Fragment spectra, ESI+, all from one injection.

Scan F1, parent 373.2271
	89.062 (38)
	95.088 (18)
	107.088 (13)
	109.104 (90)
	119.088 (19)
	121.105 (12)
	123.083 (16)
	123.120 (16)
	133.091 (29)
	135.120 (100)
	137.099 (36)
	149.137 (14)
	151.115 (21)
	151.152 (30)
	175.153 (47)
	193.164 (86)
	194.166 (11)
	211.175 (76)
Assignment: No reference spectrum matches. No formula scored well. Losses from the precursor: C6H10O5 to 211.175, C6H12O6 to 193.164. tR 3.6 min.

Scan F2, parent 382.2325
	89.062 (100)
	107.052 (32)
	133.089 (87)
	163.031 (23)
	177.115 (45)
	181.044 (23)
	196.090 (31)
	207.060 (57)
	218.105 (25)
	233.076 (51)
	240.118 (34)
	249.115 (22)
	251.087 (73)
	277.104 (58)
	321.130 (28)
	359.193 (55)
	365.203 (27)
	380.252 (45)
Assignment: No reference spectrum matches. No formula scored well. Losses from the precursor: NH3 to 365.203. Low-mass fragments fit 89.062 C4H9O2+. tR 3.6 min.

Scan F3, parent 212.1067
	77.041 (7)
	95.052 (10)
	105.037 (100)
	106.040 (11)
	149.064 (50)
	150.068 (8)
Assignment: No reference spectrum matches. Ranked ion formulas (unconfirmed): C6H18N3O3S+ 0.55. If right, neutral C6H17N3O3S, [M+H]+. Under C6H18N3O3S+: main product ions: 105.037 C4H9OS+, 77.041 C3H9S+. tR 3.7 min.

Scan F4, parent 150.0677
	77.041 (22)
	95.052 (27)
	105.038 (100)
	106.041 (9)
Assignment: Tentative composition C7H8N3O+. This scan alone may not settle the call. Much of the strong signal is not assigned to this ion. tR 3.7 min.

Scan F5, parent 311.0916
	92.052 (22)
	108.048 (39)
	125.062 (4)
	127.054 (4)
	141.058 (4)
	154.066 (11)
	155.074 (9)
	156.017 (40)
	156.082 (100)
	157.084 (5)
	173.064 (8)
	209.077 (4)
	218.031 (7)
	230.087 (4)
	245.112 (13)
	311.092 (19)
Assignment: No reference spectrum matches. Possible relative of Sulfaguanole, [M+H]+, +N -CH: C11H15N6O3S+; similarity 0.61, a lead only. No formula scored well. tR 3.9 min.

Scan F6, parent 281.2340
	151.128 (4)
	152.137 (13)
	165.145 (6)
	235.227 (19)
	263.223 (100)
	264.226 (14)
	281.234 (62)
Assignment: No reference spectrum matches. Ranked ion formulas (unconfirmed): C15H29N4O+ 0.40. Losses from the precursor: H2O to 263.223, CH2O2 to 235.227. tR 4.1 min.

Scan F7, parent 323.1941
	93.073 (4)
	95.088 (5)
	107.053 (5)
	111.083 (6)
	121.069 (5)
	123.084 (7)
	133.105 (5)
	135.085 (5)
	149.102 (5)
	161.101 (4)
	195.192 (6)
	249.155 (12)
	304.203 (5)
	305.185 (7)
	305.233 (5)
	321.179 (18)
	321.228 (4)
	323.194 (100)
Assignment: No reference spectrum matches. No formula scored well. Losses from the precursor: H2O to 305.185. tR 4.1 min.

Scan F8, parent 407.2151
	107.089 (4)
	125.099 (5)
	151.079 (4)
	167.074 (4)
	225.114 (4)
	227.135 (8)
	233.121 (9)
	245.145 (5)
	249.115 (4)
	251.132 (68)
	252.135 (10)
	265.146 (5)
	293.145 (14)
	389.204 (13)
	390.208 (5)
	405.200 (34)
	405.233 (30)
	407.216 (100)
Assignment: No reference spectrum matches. No formula scored well. Losses from the precursor: H2O to 389.204. tR 4.1 min.

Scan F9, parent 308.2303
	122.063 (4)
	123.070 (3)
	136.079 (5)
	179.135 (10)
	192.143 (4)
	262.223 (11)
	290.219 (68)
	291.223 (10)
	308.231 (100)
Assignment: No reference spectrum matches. No formula scored well. Losses from the precursor: H2O to 290.219, CH2O2 to 262.223. tR 4.2 min.

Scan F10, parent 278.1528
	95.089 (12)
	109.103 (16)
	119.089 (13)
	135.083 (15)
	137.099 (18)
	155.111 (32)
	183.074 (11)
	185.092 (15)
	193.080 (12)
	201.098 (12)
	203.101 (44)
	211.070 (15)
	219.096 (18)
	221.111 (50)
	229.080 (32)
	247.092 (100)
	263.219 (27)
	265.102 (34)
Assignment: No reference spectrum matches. No formula scored well. Low-mass fragments fit 109.103 C8H13+. tR 4.2 min.

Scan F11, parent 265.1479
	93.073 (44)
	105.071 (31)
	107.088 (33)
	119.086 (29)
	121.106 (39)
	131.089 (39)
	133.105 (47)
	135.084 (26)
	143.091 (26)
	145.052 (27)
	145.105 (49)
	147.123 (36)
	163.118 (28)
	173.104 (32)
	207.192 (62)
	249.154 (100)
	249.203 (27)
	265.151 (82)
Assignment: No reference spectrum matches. No formula scored well. Losses from the precursor: C5H8O4 to 133.105. tR 4.3 min.

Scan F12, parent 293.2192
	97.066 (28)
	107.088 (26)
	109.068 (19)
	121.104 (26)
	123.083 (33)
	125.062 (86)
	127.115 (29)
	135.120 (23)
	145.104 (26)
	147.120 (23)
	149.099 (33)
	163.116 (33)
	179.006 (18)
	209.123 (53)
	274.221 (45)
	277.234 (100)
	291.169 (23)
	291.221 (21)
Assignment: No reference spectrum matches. No formula scored well. tR 4.3 min.

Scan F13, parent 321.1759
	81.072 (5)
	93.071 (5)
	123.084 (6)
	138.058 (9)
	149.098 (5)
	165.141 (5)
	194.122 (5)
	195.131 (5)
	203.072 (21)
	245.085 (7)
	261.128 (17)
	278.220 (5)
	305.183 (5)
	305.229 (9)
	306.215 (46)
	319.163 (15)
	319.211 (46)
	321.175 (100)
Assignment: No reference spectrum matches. No formula scored well. Low-mass fragments fit 165.141 C10H17N2+, 93.071 C7H9+. tR 4.3 min.

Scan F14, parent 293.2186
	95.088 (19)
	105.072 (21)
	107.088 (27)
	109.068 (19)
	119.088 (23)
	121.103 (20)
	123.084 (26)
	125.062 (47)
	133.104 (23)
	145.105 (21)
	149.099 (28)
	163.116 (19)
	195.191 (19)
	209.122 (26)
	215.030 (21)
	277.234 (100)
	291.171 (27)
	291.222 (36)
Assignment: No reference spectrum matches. No formula scored well. tR 4.3 min.

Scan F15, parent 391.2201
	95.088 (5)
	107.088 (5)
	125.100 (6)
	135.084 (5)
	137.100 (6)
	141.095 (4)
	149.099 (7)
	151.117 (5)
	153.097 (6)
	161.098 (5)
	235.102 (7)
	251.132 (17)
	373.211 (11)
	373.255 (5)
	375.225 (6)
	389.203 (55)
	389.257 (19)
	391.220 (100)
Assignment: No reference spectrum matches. No formula scored well. Losses from the precursor: H2O to 373.211. tR 4.3 min.

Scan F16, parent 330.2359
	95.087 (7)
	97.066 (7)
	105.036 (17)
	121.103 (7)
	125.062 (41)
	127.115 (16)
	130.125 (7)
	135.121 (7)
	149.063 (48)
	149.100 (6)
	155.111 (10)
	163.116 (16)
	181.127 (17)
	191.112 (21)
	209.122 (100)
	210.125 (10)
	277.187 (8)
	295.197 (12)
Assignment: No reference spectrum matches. No formula scored well. Losses from the precursor: H2O + NH3 to 295.197. Low-mass fragments fit 121.103 C9H13+, 95.087 C7H11+. tR 4.3 min.

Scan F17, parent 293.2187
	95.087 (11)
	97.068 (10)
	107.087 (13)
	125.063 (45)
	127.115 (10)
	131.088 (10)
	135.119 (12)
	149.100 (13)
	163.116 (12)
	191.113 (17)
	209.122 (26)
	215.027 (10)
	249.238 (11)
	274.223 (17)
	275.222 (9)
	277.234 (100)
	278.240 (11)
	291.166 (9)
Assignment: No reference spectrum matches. No formula scored well. Low-mass fragments fit 95.087 C7H11+. tR 4.3 min.

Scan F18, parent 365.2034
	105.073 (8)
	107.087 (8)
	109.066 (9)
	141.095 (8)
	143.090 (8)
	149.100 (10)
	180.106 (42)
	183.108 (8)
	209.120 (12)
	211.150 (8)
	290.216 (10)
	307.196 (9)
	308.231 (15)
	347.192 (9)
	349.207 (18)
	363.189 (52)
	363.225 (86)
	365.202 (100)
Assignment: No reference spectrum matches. No formula scored well. Losses from the precursor: H2O to 347.192. Low-mass fragments fit 107.087 C8H11+. tR 4.3 min.

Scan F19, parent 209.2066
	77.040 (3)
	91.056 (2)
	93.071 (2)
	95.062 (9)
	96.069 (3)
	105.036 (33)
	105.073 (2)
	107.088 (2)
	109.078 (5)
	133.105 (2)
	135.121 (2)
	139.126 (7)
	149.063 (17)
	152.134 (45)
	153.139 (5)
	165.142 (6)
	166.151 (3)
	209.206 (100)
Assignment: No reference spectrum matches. No formula scored well. tR 4.4 min.

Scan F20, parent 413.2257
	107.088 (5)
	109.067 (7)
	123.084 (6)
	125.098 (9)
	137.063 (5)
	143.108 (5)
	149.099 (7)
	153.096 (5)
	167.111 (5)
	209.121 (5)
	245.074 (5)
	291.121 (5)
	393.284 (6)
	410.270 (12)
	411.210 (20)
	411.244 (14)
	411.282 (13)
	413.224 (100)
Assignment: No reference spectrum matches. No formula scored well. Low-mass fragments fit 107.088 C8H11+. tR 4.4 min.

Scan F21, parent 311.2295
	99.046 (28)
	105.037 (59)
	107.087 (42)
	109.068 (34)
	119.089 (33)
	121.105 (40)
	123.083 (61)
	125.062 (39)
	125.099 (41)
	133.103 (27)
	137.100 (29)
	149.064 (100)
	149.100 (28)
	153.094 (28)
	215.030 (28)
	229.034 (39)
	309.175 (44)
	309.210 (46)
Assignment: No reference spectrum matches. No formula scored well. Low-mass fragments fit 107.087 C8H11+. tR 4.4 min.

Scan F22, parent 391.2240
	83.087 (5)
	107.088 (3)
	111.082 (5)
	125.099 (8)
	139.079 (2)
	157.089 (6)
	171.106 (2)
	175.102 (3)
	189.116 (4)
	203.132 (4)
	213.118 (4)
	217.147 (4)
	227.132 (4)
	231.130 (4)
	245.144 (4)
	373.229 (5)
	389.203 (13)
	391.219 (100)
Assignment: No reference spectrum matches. No formula scored well. Low-mass fragments fit 111.082 C7H11O+, 83.087 C6H11+. tR 4.4 min.

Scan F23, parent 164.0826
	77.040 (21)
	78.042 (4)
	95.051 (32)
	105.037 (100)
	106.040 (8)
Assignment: Tentative composition C8H10N3O+. Much of the strong signal is not assigned to this ion. tR 4.4 min.

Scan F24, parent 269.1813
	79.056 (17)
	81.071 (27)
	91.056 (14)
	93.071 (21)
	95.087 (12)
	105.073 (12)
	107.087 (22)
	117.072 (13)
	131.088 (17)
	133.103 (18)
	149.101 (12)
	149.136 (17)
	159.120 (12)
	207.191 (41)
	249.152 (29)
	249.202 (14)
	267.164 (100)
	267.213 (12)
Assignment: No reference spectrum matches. No formula scored well. Low-mass fragments fit 107.087 C8H11+, 95.087 C7H11+, 93.071 C7H9+, 81.071 C6H9+, 79.056 C6H7+. tR 4.5 min.

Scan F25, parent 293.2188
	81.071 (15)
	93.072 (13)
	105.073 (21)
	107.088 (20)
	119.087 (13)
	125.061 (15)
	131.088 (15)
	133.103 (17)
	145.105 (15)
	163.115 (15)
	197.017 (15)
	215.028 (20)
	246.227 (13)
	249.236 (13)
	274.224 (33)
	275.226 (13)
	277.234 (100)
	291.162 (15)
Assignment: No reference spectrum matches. No formula scored well. Low-mass fragments fit 93.072 C7H9+, 81.071 C6H9+. tR 4.5 min.

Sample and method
Species: Homo sapiens
Instrument: impact
Method: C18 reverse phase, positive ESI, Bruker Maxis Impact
Extract: methanol-water (1:1)
Material: feces
Clinical group: healthy
Study: SEED Grants - - Fecal
Tags: GNPS, SEED Grants, Metabolomics, Fecal
